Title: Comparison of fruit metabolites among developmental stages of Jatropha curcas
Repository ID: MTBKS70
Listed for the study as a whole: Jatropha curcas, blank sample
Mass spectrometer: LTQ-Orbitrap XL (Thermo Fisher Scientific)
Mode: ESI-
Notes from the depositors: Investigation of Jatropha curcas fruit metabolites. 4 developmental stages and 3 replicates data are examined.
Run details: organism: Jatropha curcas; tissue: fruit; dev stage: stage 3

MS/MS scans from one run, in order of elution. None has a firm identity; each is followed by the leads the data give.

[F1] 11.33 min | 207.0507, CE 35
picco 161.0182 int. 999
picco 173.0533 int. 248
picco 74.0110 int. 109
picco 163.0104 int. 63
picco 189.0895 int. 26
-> Ion formula probably C7H11O7-. This ion alone may not settle the call. Some main peaks are unassigned, so the spectrum may be mixed.

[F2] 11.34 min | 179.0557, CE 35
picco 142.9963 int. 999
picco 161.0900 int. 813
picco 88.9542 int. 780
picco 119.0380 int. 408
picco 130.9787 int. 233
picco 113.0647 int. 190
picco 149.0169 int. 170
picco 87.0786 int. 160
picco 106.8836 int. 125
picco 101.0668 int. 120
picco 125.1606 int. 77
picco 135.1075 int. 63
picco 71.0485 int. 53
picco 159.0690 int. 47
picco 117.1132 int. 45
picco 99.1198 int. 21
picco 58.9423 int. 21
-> Ion formula probably C6H11O6-. This ion alone may not settle the call. Some main peaks are unassigned, so the spectrum may be mixed.

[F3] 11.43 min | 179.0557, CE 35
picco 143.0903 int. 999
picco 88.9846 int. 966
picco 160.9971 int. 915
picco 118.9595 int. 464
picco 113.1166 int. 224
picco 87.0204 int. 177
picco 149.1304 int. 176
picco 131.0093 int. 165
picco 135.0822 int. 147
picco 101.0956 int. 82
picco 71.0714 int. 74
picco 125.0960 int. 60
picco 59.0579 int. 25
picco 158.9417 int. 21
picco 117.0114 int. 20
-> Ion formula C6H11O6-; adduct and structure open. This ion alone may not settle the call. Some main peaks are unassigned, so the spectrum may be mixed.

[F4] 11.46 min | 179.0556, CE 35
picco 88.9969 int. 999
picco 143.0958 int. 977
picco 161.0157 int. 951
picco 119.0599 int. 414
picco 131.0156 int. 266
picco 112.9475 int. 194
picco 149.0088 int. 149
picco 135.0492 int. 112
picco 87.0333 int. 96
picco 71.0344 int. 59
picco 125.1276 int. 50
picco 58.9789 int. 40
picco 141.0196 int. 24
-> Ion formula probably C6H11O6-. This ion alone may not settle the call. Some main peaks are unassigned, so the spectrum may be mixed.

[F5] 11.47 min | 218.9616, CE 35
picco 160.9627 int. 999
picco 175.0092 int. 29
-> Ion formula C8H5Cl2O3-; adduct and structure open. Some main peaks are unassigned, so the spectrum may be mixed.

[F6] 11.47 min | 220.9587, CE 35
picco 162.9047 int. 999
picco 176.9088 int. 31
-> Ion formula probably C8H5Cl2O3-. The selected precursor is its M+2 isotope peak.

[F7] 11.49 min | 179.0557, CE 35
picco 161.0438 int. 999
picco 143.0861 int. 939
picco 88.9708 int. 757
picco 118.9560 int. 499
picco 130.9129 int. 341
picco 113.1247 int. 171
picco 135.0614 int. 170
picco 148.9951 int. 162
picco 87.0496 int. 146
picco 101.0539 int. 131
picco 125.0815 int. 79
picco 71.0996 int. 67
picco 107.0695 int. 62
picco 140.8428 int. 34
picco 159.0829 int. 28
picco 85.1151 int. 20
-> Ion formula probably C6H11O6-. This ion alone may not settle the call. Some main peaks are unassigned, so the spectrum may be mixed.

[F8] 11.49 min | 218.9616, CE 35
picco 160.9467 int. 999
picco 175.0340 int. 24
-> Ion formula probably C8H5Cl2O3-. A better scan would help confirm this. Some main peaks are unassigned, so the spectrum may be mixed.

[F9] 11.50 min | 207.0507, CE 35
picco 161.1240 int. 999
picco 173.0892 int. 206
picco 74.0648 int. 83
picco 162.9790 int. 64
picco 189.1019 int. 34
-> Ion formula C7H11O7-; adduct and structure open. This ion alone may not settle the call. Some main peaks are unassigned, so the spectrum may be mixed.

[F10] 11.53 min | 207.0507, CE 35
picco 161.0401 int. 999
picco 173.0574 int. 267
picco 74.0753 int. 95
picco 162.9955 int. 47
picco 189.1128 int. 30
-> Ion formula C7H11O7-; adduct and structure open. This ion alone may not settle the call. Some main peaks are unassigned, so the spectrum may be mixed.

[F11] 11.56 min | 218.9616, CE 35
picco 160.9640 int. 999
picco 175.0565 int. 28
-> Ion formula C8H5Cl2O3-; adduct and structure open. Some main peaks are unassigned, so the spectrum may be mixed.

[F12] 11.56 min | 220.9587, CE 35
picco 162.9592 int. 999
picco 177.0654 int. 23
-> Ion formula probably C8H5Cl2O3-. The selected precursor is its M+2 isotope peak.

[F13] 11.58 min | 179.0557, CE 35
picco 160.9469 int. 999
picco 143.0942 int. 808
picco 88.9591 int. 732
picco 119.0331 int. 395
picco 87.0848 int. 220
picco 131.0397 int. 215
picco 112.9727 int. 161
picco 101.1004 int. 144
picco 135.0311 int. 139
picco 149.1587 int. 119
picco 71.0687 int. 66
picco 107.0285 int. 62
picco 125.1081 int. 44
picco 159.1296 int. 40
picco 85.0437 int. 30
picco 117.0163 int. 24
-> Ion formula C6H11O6-; adduct and structure open. This ion alone may not settle the call. Some main peaks are unassigned, so the spectrum may be mixed.

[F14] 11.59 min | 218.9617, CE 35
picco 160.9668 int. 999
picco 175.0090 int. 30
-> Reads as inorganic or metal-containing ion.

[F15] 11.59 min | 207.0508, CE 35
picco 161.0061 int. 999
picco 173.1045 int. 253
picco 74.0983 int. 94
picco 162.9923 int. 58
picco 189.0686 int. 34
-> Ion formula C7H11O7-; adduct and structure open. This ion alone may not settle the call. Some main peaks are unassigned, so the spectrum may be mixed.
